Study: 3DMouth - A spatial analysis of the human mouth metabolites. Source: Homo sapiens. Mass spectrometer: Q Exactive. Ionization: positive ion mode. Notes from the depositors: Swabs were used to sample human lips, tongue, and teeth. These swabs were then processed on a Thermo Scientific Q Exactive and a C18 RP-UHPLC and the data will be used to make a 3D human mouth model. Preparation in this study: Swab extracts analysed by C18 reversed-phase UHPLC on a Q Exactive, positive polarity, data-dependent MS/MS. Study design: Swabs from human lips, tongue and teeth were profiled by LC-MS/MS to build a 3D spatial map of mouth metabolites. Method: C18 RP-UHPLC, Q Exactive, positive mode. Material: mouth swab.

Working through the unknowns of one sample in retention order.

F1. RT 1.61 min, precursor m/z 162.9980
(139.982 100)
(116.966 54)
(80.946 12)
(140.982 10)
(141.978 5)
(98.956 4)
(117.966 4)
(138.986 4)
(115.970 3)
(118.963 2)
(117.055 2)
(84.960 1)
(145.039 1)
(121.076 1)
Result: Reads as inorganic or metal-containing ion.

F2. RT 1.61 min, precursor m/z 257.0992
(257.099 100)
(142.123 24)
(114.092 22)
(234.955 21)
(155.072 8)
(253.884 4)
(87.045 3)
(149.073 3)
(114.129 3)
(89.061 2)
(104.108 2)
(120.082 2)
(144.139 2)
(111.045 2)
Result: Best ion formula, uncertain: C10H18NaO6+. This ion alone may not settle the call.

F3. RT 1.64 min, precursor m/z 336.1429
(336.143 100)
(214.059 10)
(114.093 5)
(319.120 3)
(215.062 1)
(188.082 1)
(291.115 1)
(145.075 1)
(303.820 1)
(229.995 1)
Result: Best ion formula, uncertain: C16H19N5NaO2+. This scan alone may not settle the call.
Peak formulas, by exact mass: 145.075 C7H10N2Na+; 188.082 C10H10N3O+; 214.059 C9H9N3NaO2+; 336.143 C16H19N5NaO2+ precursor
